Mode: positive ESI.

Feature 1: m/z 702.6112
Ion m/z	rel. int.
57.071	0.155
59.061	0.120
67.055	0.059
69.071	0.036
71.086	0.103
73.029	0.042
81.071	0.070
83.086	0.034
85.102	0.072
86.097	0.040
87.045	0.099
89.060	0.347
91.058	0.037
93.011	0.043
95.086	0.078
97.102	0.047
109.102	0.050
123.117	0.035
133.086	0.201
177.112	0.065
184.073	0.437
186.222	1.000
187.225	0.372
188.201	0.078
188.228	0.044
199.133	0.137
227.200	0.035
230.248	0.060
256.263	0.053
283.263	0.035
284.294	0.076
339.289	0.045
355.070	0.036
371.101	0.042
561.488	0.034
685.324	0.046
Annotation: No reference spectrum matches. Formula: undetermined. Small ions: 109.102 C8H13+, 95.086 C7H11+, 89.060 C4H9O2+, 87.045 C4H7O2+, 85.102 C6H13+, 81.071 C6H9+, 71.086 C5H11+, 67.055 C5H7+, 59.061 C2H7N2+. Possible markers: 89.060 (polyethylene glycol unit). Collision energy 25.

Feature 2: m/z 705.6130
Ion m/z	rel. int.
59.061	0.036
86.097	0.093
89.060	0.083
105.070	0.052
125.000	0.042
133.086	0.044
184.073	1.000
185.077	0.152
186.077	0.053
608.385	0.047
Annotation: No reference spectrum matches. Formula: undetermined. Small ions: 105.070 C8H9+, 89.060 C4H9O2+, 86.097 C5H12N+. Collision energy 25.

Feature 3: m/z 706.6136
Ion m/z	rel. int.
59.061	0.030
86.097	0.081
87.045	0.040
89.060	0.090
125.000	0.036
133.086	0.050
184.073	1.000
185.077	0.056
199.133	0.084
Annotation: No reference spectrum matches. Formula: undetermined. Small ions: 89.060 C4H9O2+, 86.097 C5H12N+. Collision energy 25.

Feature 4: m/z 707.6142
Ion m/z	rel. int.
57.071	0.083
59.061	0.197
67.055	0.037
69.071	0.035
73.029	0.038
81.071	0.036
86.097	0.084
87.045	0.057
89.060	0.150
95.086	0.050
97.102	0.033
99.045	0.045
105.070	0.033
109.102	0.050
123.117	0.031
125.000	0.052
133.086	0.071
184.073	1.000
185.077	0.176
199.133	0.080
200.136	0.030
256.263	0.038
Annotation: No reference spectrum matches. Formula: undetermined. Small ions: 89.060 C4H9O2+, 87.045 C4H7O2+, 86.097 C5H12N+. Collision energy 25.

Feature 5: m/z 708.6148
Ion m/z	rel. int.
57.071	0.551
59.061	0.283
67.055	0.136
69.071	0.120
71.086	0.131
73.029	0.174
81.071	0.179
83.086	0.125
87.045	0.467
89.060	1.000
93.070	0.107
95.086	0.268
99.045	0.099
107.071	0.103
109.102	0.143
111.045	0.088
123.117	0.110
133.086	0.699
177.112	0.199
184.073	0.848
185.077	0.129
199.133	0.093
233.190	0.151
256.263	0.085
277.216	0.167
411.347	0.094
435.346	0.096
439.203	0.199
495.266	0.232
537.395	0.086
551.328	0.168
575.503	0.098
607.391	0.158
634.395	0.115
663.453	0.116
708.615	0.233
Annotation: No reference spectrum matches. Formula: undetermined. Small ions: 111.045 C6H7O2+, 109.102 C8H13+, 107.071 C4H11O3+, 99.045 C5H7O2+, 95.086 C7H11+, 93.070 C7H9+, 89.060 C4H9O2+, 87.045 C4H7O2+, 83.086 C6H11+, 81.071 C6H9+, 73.029 C3H5O2+, 71.086 C5H11+, 69.071 C5H9+, 67.055 C5H7+, 59.061 C2H7N2+. Possible markers: 89.060 (polyethylene glycol unit). Collision energy 25.

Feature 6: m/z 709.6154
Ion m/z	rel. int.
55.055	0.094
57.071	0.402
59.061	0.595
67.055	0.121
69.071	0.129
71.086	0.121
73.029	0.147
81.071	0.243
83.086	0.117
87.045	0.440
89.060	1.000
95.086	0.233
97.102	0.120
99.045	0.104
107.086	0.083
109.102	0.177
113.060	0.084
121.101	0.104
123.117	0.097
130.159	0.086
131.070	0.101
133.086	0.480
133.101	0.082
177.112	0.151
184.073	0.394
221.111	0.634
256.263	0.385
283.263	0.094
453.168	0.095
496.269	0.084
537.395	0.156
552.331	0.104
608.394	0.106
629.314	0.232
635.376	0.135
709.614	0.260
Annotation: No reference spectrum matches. Formula: undetermined. Small ions: 113.060 C6H9O2+, 109.102 C8H13+, 107.086 C8H11+, 99.045 C5H7O2+, 97.102 C7H13+, 95.086 C7H11+, 89.060 C4H9O2+, 87.045 C4H7O2+, 83.086 C6H11+, 81.071 C6H9+, 73.029 C3H5O2+, 71.086 C5H11+, 69.071 C5H9+, 67.055 C5H7+, 59.061 C2H7N2+. Possible markers: 89.060 (polyethylene glycol unit). Collision energy 25.

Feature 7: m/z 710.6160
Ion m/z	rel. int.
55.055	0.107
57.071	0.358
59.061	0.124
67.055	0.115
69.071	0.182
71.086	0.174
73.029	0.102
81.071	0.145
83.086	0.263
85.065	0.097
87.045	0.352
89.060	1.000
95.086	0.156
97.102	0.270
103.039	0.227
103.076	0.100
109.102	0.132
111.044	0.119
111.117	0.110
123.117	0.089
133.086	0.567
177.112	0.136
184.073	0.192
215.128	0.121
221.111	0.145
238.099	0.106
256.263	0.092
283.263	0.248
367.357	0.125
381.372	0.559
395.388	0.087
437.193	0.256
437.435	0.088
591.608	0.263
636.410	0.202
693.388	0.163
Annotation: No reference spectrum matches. Formula: undetermined. Small ions: 111.117 C8H15+, 111.044 C6H7O2+, 109.102 C8H13+, 103.076 C5H11O2+, 103.039 C4H7O3+, 97.102 C7H13+, 95.086 C7H11+, 89.060 C4H9O2+, 87.045 C4H7O2+, 85.065 C5H9O+, 83.086 C6H11+, 81.071 C6H9+, 73.029 C3H5O2+, 71.086 C5H11+, 69.071 C5H9+, 67.055 C5H7+, 59.061 C2H7N2+. Possible markers: 89.060 (polyethylene glycol unit). Collision energy 25.

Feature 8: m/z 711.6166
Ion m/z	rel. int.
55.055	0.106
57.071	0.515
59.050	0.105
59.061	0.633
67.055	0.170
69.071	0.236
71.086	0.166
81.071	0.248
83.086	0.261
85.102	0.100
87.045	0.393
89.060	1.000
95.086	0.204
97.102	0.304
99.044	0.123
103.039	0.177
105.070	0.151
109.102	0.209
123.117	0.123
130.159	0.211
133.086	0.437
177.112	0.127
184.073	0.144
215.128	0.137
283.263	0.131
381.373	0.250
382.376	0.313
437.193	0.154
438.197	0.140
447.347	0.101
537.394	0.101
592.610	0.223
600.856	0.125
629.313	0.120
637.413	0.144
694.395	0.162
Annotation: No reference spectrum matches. Formula: undetermined. Small ions: 109.102 C8H13+, 105.070 C8H9+, 103.039 C4H7O3+, 99.044 C5H7O2+, 97.102 C7H13+, 95.086 C7H11+, 89.060 C4H9O2+, 87.045 C4H7O2+, 85.102 C6H13+, 83.086 C6H11+, 81.071 C6H9+, 71.086 C5H11+, 69.071 C5H9+, 67.055 C5H7+, 59.061 C2H7N2+. Possible markers: 89.060 (polyethylene glycol unit). Collision energy 25.

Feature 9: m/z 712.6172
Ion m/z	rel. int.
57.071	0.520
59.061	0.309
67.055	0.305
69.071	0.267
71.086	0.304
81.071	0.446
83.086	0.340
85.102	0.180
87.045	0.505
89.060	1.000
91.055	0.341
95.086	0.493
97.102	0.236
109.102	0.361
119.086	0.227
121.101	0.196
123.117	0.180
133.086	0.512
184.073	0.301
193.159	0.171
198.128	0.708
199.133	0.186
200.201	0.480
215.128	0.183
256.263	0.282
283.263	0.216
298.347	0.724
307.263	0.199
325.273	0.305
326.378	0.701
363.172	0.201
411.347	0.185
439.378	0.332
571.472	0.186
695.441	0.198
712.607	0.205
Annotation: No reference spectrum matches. Formula: undetermined. Small ions: 109.102 C8H13+, 97.102 C7H13+, 95.086 C7H11+, 91.055 C7H7+, 89.060 C4H9O2+, 87.045 C4H7O2+, 85.102 C6H13+, 83.086 C6H11+, 81.071 C6H9+, 71.086 C5H11+, 69.071 C5H9+, 67.055 C5H7+, 59.061 C2H7N2+. Possible markers: 91.055 (benzyl or tropylium), 89.060 (polyethylene glycol unit). Collision energy 25.

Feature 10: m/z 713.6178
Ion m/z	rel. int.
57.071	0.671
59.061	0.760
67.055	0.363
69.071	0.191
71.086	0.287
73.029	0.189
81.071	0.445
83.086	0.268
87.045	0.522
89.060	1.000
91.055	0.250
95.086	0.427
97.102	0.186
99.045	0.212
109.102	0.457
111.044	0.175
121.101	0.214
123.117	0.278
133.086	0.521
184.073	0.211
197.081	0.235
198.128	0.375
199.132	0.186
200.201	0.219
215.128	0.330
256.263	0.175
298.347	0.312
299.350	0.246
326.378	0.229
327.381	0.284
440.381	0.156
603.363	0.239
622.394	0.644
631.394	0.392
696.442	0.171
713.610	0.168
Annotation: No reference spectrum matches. Formula: undetermined. Small ions: 109.102 C8H13+, 99.045 C5H7O2+, 97.102 C7H13+, 95.086 C7H11+, 91.055 C7H7+, 89.060 C4H9O2+, 87.045 C4H7O2+, 83.086 C6H11+, 81.071 C6H9+, 73.029 C3H5O2+, 71.086 C5H11+, 69.071 C5H9+, 67.055 C5H7+, 59.061 C2H7N2+. Possible markers: 91.055 (benzyl or tropylium), 89.060 (polyethylene glycol unit). Collision energy 25.

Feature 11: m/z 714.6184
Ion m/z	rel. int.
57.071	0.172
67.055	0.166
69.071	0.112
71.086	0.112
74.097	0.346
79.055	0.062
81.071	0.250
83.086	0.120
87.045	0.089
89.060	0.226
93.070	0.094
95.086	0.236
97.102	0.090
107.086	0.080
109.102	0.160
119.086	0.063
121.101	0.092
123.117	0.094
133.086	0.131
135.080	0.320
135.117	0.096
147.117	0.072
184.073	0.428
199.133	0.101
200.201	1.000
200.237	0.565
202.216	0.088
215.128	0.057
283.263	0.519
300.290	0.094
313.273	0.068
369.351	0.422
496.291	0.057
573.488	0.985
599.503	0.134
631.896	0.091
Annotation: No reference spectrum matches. Formula: undetermined. Small ions: 109.102 C8H13+, 107.086 C8H11+, 97.102 C7H13+, 95.086 C7H11+, 93.070 C7H9+, 89.060 C4H9O2+, 87.045 C4H7O2+, 83.086 C6H11+, 81.071 C6H9+, 79.055 C6H7+, 74.097 C4H12N+, 71.086 C5H11+, 69.071 C5H9+, 67.055 C5H7+. Possible markers: 89.060 (polyethylene glycol unit). Collision energy 25.

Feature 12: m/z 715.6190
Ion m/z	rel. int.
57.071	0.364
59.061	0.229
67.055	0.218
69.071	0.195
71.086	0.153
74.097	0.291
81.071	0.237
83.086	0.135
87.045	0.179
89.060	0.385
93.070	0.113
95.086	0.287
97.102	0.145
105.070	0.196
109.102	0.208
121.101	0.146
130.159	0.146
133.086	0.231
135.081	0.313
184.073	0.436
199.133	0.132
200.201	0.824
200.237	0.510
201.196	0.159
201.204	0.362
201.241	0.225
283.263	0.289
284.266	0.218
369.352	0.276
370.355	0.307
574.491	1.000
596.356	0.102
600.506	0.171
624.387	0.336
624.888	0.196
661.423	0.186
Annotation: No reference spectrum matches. Formula: undetermined. Small ions: 109.102 C8H13+, 105.070 C8H9+, 97.102 C7H13+, 95.086 C7H11+, 93.070 C7H9+, 89.060 C4H9O2+, 87.045 C4H7O2+, 83.086 C6H11+, 81.071 C6H9+, 74.097 C4H12N+, 71.086 C5H11+, 69.071 C5H9+, 67.055 C5H7+, 59.061 C2H7N2+. Possible markers: 89.060 (polyethylene glycol unit). Collision energy 25.

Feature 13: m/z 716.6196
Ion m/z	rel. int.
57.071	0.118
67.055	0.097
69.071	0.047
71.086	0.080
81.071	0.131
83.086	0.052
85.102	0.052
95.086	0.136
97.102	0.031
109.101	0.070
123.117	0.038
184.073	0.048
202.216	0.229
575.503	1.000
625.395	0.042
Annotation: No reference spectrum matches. Formula: undetermined. Small ions: 109.101 C8H13+, 95.086 C7H11+, 85.102 C6H13+, 83.086 C6H11+, 81.071 C6H9+, 71.086 C5H11+, 67.055 C5H7+, 57.071 C4H9+. Collision energy 25.

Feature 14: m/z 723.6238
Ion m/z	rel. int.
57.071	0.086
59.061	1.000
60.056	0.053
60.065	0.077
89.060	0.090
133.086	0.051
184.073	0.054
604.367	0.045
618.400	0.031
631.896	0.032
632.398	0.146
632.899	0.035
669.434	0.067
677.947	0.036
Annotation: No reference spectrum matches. Formula: undetermined. Small ions: 89.060 C4H9O2+, 59.061 C2H7N2+, 57.071 C4H9+. Collision energy 25.

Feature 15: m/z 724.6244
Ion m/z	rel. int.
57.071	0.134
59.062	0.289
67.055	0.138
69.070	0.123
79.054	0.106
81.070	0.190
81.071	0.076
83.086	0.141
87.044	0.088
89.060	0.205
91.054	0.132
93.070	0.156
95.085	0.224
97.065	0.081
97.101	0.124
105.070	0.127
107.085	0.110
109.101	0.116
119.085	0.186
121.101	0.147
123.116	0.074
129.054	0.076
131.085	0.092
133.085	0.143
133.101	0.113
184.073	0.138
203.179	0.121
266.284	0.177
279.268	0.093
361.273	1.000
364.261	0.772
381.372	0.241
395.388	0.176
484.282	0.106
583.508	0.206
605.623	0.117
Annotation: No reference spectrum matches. Formula: undetermined. Small ions: 83.086 C6H11+, 81.070 C6H9+, 79.054 C6H7+, 69.070 C5H9+, 67.055 C5H7+. Collision energy 25.

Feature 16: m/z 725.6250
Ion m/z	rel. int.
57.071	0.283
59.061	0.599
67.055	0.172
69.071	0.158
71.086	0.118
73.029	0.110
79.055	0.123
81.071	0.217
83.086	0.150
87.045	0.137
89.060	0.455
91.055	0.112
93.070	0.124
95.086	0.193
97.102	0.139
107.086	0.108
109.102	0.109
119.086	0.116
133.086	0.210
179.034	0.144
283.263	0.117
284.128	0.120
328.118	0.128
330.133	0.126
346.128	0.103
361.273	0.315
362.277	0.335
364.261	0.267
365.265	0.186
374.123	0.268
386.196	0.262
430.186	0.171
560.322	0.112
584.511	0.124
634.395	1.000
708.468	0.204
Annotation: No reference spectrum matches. Formula: undetermined. Small ions: 109.102 C8H13+, 107.086 C8H11+, 97.102 C7H13+, 95.086 C7H11+, 93.070 C7H9+, 91.055 C7H7+, 89.060 C4H9O2+, 87.045 C4H7O2+, 83.086 C6H11+, 81.071 C6H9+, 79.055 C6H7+, 73.029 C3H5O2+, 71.086 C5H11+, 69.071 C5H9+, 67.055 C5H7+, 59.061 C2H7N2+. Possible markers: 89.060 (polyethylene glycol unit). Collision energy 25.

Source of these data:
Source: Mus musculus
Instrument: Thermo Q Exactive Plus Orbitrap
Preparation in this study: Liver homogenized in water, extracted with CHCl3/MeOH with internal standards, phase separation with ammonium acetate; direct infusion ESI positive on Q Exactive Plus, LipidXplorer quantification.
Study design: Mice were orally gavaged weekly for 12 weeks with 50 nm nanoplastic or 500 nm microplastic polystyrene particles, or PBS as control. Liver lipidomics was used to assess changes in hepatic lipid metabolism after particle ingestion.
This injection: time: 12 weeks; dose: 100 mg/kg body weight weekly; treatment: 50 nm polystyrene nanoplastic; material: liver
Dataset: Investigation of Hepatic Lipid Alterations Following and Nanoplastic-Ingestion
Accession: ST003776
